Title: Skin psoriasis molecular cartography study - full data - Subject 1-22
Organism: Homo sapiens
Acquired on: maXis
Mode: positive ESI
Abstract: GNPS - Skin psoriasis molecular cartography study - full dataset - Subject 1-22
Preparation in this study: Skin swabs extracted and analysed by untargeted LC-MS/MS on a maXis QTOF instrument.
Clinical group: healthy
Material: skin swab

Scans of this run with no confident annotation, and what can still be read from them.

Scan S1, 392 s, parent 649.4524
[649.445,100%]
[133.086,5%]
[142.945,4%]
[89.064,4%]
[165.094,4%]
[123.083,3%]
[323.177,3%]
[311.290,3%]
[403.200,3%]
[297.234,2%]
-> Best ion formula, uncertain: C32H66NaO11+. Another ion of the same compound would help confirm this.

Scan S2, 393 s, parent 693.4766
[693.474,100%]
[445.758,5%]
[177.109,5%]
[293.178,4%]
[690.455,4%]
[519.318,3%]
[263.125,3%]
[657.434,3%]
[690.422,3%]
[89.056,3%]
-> Best ion formula, uncertain: C34H70NaO12+. Another ion of the same compound would help confirm this.

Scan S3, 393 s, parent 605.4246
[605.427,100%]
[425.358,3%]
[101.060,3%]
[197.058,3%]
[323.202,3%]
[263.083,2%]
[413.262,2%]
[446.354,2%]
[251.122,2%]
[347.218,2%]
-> Best ion formula, uncertain: C30H62NaO10+. Another ion of the same compound would help confirm this.

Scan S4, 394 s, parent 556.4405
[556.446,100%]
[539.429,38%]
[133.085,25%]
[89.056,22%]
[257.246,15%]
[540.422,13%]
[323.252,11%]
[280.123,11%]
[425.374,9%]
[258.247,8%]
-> Best ion formula, uncertain: C28H62NO9+.

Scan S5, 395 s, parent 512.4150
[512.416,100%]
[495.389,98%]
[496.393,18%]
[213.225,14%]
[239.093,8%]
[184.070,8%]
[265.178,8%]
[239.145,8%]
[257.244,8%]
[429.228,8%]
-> Tentatively Dodecylheptaglycol, CCCCCCCCCCCCOCCOCCOCCOCCOCCOCCOCCO or a related isomer (C26H54O8, [M+NH4]+). A better scan would help confirm this. Confidence 0.63.
Assigned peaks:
m/z 265.178 C16H25O3+
m/z 495.389 C26H55O8+ (NH3 lost)
m/z 512.416 C26H58NO8+ (precursor)
Structure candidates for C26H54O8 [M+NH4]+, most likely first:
Dodecylheptaglycol, CCCCCCCCCCCCOCCOCCOCCOCCOCCOCCOCCO (0.63)
other (0.37)

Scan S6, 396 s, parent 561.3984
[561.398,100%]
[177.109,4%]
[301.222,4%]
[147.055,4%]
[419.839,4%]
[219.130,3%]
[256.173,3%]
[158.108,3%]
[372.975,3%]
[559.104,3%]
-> Best ion formula, uncertain: C28H58NaO9+. Another ion of the same compound would help confirm this.

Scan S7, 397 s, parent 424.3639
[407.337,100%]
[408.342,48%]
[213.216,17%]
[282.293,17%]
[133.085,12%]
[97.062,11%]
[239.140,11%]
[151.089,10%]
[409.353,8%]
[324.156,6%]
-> [M+NH4]+ of C22H46O6; probably Laureth-5, CCCCCCCCCCCCOCCOCCOCCOCCOCCO or a near isomer. A better scan would help confirm this. Confidence 0.72.
Assigned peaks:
m/z 407.337 C22H47O6+ (NH3 lost)
Structure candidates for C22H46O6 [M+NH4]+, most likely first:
Laureth-5, CCCCCCCCCCCCOCCOCCOCCOCCOCCO (0.72)
other (0.28)

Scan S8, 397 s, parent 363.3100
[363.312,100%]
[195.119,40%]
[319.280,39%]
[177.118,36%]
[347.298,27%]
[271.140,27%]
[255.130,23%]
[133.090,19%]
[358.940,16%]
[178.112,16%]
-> The ion is C20H43O5+. A better scan would help confirm this. Some main peaks are unassigned, so the spectrum may be mixed.

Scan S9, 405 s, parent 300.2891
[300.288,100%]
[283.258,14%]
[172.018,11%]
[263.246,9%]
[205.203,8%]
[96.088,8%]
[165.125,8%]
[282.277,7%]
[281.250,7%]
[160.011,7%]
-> The ion is C18H38NO2+.

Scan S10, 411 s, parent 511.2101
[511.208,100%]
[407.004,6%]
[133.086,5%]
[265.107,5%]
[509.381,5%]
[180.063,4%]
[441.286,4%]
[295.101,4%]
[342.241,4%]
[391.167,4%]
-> The ion is C30H32NaO6+. Another ion of the same compound would help confirm this.

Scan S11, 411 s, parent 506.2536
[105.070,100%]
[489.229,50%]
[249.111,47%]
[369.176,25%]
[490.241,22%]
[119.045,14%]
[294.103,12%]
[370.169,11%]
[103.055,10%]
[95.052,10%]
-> Tentative formulas, best first: C22H40N3O8S+ 0.40; C27H40NO6S+ 0.08. Losses from the precursor: NH3 to 489.229. Low-mass fragments fit 105.070 C8H9+, 103.055 C8H7+.

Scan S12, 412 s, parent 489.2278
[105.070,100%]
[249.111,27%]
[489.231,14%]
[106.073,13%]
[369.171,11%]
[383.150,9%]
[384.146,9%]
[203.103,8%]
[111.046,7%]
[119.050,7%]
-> Best ion formula, uncertain: C30H33O6+. Another ion of the same compound would help confirm this. Confidence 0.89.
Assigned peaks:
m/z 105.070 C8H9+
m/z 119.050 C8H7O+
m/z 249.111 C14H17O4+
m/z 369.171 C22H25O5+
m/z 383.150 C22H23O6+
m/z 489.231 C30H33O6+ (precursor)

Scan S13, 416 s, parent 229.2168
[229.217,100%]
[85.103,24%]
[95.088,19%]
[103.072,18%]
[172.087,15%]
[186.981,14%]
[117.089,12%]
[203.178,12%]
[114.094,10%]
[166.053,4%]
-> Likely formula C14H28O2 ([M+H]+, ion C14H29O2+). Some main peaks are unassigned, so the spectrum may be mixed.

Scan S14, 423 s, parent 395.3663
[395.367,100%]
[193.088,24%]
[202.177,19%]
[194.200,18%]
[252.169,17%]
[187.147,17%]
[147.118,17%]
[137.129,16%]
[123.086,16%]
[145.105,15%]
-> Best ion formula, uncertain: C29H47+. A better scan would help confirm this. Some main peaks are unassigned, so the spectrum may be mixed.

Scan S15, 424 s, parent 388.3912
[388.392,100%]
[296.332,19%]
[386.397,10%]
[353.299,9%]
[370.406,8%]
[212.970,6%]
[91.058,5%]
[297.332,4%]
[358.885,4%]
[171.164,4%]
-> [M]+ of C27H50N; probably N-Benzyldimethylstearyl ammonium, CCCCCCCCCCCCCCCCCC[N+](C)(C)Cc1ccccc1 or a near isomer.

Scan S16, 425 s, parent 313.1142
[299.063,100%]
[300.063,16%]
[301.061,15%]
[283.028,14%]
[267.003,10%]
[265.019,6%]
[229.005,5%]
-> Likely siloxane background ion. Confidence 0.95.

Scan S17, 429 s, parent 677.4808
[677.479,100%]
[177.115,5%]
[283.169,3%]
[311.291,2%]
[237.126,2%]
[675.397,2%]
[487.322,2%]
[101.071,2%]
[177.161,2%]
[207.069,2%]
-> Best ion formula, uncertain: C34H70NaO11+. Another ion of the same compound would help confirm this.

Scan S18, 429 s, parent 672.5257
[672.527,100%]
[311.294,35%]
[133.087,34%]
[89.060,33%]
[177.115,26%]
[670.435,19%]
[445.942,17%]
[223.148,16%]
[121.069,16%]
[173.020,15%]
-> Best ion formula, uncertain: C34H74NO11+.

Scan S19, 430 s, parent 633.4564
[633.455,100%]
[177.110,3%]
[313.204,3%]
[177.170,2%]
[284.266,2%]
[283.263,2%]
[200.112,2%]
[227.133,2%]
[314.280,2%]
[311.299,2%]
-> Best ion formula, uncertain: C32H66NaO10+. Another ion of the same compound would help confirm this.

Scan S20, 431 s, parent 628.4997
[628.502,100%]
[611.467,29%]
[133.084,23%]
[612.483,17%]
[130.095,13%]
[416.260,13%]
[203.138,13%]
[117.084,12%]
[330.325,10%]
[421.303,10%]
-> The ion is C32H70NO10+. A better scan would help confirm this.

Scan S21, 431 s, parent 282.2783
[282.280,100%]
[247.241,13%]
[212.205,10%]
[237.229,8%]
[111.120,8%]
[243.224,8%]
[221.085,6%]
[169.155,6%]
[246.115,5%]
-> Best ion formula, uncertain: C18H36NO+.

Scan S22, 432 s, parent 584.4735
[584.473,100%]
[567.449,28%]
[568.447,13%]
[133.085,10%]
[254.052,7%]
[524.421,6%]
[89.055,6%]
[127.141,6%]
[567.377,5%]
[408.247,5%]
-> Tentatively CCCCCCCCCCCCCCOCCOCCOCCOCCOCCOCCOCCOCCO or a related isomer (C30H62O9, [M+NH4]+).

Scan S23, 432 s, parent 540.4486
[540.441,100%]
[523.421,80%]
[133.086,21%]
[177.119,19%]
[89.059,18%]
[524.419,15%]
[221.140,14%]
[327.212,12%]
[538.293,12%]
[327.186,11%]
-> Losses from the precursor: NH3 to 523.421. Low-mass fragments fit 89.059 C4H9O2+.

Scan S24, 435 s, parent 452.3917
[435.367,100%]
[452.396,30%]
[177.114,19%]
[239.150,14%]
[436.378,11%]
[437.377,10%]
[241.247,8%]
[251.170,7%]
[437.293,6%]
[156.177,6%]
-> Likely formula C24H50O6 ([M+NH4]+, ion C24H54NO6+). Class: Organooxygen compounds. A better scan would help confirm this. Confidence 0.86.
Assigned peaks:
m/z 239.150 C10H23O6+
m/z 435.367 C24H51O6+ (NH3 lost)
m/z 452.396 C24H54NO6+ (precursor)
Structure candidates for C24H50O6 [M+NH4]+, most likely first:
CCCCCCCCCCCCCCOCCOCCOCCOCCOCCO (0.42)
other (0.58)

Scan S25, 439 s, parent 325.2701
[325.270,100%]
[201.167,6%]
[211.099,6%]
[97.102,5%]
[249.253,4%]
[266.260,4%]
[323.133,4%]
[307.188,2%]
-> Best ion formula, uncertain: C18H38NaO3+. Another ion of the same compound would help confirm this.

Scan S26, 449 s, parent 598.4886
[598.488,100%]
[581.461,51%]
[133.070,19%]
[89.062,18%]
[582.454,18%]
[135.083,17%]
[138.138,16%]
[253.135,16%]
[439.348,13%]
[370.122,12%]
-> Best ion formula, uncertain: C31H68NO9+. A better scan would help confirm this.

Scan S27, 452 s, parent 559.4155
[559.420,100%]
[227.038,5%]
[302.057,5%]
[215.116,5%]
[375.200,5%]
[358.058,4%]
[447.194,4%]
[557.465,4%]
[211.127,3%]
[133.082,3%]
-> Best ion formula, uncertain: C29H60NaO8+. Another ion of the same compound would help confirm this.

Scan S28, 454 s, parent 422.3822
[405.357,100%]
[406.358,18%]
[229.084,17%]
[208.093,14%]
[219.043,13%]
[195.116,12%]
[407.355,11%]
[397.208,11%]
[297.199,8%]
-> Best ion formula, uncertain: C23H52NO5+. A better scan would help confirm this. Confidence 0.73.
Assigned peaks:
m/z 405.357 C23H49O5+ (NH3 lost)
Structure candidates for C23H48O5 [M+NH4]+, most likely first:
2-[2-[2-(2-pentadecoxyethoxy)ethoxy]ethoxy]ethanol, CCCCCCCCCCCCCCCOCCOCCOCCOCCO (0.24)
other (0.76)

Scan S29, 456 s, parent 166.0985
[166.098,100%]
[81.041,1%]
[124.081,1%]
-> Best ion formula, uncertain: C8H12N3O+. A better scan would help confirm this.

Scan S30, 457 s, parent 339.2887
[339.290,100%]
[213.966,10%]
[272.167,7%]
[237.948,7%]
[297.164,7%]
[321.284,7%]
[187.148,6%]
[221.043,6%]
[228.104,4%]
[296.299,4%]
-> Best ion formula, uncertain: C21H39O3+. A better scan would help confirm this.

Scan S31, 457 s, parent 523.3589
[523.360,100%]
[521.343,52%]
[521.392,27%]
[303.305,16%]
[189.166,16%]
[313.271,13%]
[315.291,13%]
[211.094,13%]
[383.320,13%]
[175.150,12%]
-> Best ion formula, uncertain: C28H52NaO7+. A better scan would help confirm this.

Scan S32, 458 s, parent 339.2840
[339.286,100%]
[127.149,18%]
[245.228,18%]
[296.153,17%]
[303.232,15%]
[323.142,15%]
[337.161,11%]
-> Best ion formula, uncertain: C19H40NaO3+. Another ion of the same compound would help confirm this.

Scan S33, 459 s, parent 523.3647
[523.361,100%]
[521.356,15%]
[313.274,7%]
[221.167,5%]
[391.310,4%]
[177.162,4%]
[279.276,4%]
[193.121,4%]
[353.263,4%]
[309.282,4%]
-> Best ion formula, uncertain: C28H52NaO7+. A better scan would help confirm this.

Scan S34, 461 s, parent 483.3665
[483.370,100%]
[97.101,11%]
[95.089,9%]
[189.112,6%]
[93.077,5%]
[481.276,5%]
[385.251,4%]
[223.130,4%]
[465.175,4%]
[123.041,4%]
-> Best ion formula, uncertain: C28H51O6+. May be an in-source fragment.
